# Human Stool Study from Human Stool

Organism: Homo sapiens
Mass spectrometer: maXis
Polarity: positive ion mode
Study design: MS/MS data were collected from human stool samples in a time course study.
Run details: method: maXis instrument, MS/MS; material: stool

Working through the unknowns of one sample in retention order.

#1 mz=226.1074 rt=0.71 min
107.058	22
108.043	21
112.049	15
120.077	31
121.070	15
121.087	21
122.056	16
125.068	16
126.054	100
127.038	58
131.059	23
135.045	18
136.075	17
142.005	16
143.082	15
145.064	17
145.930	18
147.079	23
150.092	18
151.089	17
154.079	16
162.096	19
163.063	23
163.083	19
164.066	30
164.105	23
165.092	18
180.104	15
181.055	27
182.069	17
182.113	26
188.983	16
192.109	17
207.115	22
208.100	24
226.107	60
Best ion formula, uncertain: C11H16NO4+. (p = 0.55).
Fragment ions: 108.043 C6H6NO+; 121.087 C5H13O3+; 126.054 C6H8NO2+; 127.038 C6H7O3+ loss of C5H9NO; 135.045 C8H7O2+ loss of C3H9NO2; 136.075 C8H10NO+ loss of C3H6O3; 145.064 C10H9O+ loss of CH7NO3; 147.079 C10H11O+ loss of CH5NO3; 150.092 C9H12NO+ loss of C2H4O3; 165.092 C10H13O2+ loss of CH3NO2; 226.107 C11H16NO4+ (precursor)

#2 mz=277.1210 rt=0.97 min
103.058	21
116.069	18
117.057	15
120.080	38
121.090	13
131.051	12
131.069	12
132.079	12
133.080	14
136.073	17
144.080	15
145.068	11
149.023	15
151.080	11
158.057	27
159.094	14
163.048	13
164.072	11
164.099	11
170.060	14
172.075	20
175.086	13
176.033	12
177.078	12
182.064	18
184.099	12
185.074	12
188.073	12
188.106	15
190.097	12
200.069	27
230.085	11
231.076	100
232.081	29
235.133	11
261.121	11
Likely Oxagrelate, CCOC(=O)c1c(C)cc2c(CO)n[nH]c(=O)c2c1C or a close isomer (C14H16N2O4, [M+H]+). A better scan would help confirm this. (p = 0.73).
Chance of each structure for C14H16N2O4 [M+H]+: Oxagrelate, CCOC(=O)c1c(C)cc2c(CO)n[nH]c(=O)c2c1C: 40%; none of these: 60%
Fragment ions: 120.080 C8H10N+; 131.069 C6H11O3+; 132.079 C9H10N+; 144.080 C10H10N+; 149.023 C8H5O3+; 164.072 C9H10NO2+; 170.060 C11H8NO+; 172.075 C11H10NO+; 175.086 C10H11N2O+; 176.033 C9H6NO3+; 188.106 C12H14NO+ loss of C2H3NO3; 200.069 C12H10NO2+ loss of C2H7NO2; 231.076 C12H11N2O3+ loss of C2H6O

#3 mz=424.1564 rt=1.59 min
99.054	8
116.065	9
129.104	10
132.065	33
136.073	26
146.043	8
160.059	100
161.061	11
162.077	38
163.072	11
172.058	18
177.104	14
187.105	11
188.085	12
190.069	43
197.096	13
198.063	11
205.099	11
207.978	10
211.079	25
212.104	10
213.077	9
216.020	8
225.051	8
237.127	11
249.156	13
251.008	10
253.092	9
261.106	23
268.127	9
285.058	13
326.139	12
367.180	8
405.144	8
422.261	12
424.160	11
Best ion formula, uncertain: C15H26N3O11+. (p = 0.64).
Chance of each structure for C15H25N3O11 [M+H]+: O=C(O)CN(CCN(CC(=O)O)CC(CO)N(CC(=O)O)CC(=O)O)CC(=O)O: 22%; none of these: 78%
Fragment ions: 99.054 C4H7N2O+; 129.104 C6H13N2O+; 132.065 C5H10NO3+; 160.059 C6H10NO4+; 162.077 C6H12NO4+; 163.072 C5H11N2O4+; 177.104 C10H13N2O+; 190.069 C7H12NO5+; 197.096 C14H13O+; 205.099 C11H13N2O2+; 212.104 C9H14N3O3+; 213.077 C10H13O5+; 225.051 C9H9N2O5+; 253.092 C9H17O8+; 261.106 C10H17N2O6+; 424.160 C15H26N3O11+ (precursor)

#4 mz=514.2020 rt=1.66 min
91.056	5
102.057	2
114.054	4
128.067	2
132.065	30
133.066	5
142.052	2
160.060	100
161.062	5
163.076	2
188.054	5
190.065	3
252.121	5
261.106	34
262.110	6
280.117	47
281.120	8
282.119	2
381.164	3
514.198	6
Tentatively O=C(O)CN(CCN(CC(=O)O)CC(=O)O)CCN(CC(=O)O)C(COCc1ccccc1)C(=O)O or a related isomer (C22H31N3O11, [M+H]+). (p = 0.53).
Chance of each structure for C22H31N3O11 [M+H]+: O=C(O)CN(CCN(CC(=O)O)CC(=O)O)CCN(CC(=O)O)C(COCc1ccccc1)C(=O)O: 42%; none of these: 58%
Fragment ions: 91.056 C7H7+; 114.054 C5H8NO2+; 132.065 C5H10NO3+; 160.060 C6H10NO4+; 188.054 C7H10NO5+; 261.106 C10H17N2O6+; 514.198 C22H32N3O11+ (precursor)

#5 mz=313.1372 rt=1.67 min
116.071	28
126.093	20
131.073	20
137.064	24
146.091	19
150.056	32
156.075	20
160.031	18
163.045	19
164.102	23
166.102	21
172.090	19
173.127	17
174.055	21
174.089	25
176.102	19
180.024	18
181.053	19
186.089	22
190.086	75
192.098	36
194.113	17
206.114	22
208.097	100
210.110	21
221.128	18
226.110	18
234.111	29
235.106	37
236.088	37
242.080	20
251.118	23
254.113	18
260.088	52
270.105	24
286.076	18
By mass alone: 126.093 C7H12NO+, 116.071 C5H10NO2+.

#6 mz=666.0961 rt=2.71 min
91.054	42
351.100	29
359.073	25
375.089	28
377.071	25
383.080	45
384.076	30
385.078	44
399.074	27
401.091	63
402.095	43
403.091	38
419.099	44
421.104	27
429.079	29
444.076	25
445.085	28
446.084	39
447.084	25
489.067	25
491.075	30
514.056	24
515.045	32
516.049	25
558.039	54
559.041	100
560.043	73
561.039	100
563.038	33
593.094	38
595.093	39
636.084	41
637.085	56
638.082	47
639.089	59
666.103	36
Losses from the precursor: HCN to 639.089, CH2O to 636.084.

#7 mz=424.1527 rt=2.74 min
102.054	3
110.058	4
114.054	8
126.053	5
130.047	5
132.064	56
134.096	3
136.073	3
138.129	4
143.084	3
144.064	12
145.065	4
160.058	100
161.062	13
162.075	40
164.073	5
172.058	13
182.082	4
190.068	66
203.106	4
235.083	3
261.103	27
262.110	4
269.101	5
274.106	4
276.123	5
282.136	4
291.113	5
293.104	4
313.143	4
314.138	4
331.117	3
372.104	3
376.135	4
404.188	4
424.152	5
C15H26N3O11+; most likely C15H25N3O11 as [M+H]+. No structure assigned.

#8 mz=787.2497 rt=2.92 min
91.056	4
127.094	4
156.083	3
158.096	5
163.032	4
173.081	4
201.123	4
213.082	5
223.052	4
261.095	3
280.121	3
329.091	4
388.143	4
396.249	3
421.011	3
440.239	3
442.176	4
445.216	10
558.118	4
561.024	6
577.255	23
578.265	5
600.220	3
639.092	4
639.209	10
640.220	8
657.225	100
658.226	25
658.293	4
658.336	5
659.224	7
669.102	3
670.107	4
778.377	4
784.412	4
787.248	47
Best ion formula, uncertain: C31H44N6O16P+.

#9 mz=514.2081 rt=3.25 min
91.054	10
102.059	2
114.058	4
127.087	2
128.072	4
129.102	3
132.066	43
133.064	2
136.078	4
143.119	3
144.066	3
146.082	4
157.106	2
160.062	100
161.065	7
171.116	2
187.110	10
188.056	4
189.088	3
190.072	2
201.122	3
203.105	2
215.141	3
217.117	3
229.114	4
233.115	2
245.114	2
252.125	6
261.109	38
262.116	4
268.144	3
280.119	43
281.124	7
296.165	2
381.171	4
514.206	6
Tentatively O=C(O)CN(CCN(CC(=O)O)CC(=O)O)CCN(CC(=O)O)C(COCc1ccccc1)C(=O)O or a related isomer (C22H31N3O11, [M+H]+). (p = 0.53).
Chance of each structure for C22H31N3O11 [M+H]+: O=C(O)CN(CCN(CC(=O)O)CC(=O)O)CCN(CC(=O)O)C(COCc1ccccc1)C(=O)O: 42%; none of these: 58%
Fragment ions: 91.054 C7H7+; 132.066 C5H10NO3+; 160.062 C6H10NO4+; 252.125 C13H18NO4+; 280.119 C14H18NO5+; 514.206 C22H32N3O11+ (precursor)

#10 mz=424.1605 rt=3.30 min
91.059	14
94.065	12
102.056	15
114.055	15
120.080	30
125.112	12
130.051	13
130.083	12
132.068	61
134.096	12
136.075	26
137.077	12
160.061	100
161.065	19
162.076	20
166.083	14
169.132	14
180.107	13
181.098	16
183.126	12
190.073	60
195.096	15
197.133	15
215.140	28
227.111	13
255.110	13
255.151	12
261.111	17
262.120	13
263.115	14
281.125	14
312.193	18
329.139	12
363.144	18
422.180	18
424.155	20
By mass alone: 102.056 C4H8NO2+.

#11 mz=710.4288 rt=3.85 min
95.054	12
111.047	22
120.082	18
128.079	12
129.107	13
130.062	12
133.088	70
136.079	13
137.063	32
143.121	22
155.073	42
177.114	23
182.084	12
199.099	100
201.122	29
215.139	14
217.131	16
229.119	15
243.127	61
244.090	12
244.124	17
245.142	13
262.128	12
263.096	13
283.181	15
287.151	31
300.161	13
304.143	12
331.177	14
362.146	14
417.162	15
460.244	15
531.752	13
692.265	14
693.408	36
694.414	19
Losses from the precursor: NH3 to 693.408.

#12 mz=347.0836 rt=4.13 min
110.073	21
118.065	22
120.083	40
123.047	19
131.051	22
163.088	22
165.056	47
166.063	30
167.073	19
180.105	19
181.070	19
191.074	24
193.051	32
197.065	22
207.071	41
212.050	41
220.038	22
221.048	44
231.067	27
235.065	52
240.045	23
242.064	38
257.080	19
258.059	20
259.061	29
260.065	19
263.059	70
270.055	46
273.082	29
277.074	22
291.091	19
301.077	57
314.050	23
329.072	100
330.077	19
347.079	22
Best ion formula, uncertain: C17H13F2N2O4+. (p = 0.54).
Chance of each structure for C17H12F2N2O4 [M+H]+: COc1cc(OC)c(F)c(-c2ccc(C(=O)O)c3nccnc23)c1F: 22%; none of these: 78%
Fragment ions: 193.051 C10H9O4+; 231.067 C13H11O4+; 273.082 C15H11F2N2O+ loss of C2H2O3; 291.091 C15H13F2N2O2+ loss of C2O2; 301.077 C16H11F2N2O2+ loss of CH2O2; 329.072 C17H11F2N2O3+ loss of H2O

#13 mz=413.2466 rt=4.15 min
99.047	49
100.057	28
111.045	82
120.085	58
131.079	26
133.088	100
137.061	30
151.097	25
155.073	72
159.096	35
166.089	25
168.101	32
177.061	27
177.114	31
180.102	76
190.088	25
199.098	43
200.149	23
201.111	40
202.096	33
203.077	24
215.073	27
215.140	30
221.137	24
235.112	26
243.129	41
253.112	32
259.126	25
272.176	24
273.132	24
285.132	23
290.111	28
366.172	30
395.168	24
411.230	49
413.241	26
Tentative formulas, best first: C21H37N2O4S+ (score 0.16, explains 83%).

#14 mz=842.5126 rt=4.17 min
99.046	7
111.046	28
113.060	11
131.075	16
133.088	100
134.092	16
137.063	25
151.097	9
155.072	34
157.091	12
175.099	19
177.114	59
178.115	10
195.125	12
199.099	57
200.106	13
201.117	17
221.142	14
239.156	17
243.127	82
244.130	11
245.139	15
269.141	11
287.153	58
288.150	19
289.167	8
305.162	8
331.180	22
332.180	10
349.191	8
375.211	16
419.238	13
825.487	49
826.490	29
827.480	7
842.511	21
Losses from the precursor: NH3 to 825.487. By mass alone: 99.046 C5H7O2+.

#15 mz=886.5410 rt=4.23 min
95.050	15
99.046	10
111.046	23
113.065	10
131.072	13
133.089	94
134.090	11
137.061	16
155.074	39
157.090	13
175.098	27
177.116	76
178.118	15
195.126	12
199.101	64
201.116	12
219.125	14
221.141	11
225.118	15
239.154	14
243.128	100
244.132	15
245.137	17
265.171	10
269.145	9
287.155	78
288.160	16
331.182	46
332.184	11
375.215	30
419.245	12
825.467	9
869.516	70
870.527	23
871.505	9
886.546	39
Losses from the precursor: NH3 to 869.516. By mass alone: 99.046 C5H7O2+.

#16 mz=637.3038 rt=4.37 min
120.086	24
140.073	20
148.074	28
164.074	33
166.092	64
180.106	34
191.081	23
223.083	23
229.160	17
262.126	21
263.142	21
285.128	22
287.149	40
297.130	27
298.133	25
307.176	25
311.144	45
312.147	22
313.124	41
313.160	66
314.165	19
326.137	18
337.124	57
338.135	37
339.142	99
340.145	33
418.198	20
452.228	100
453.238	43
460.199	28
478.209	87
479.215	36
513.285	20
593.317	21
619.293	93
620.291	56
Tentative formulas, best first: C29H50O13P+ (score 0.14, explains 100%). Losses from the precursor: H2O to 619.293, CO2 to 593.317.
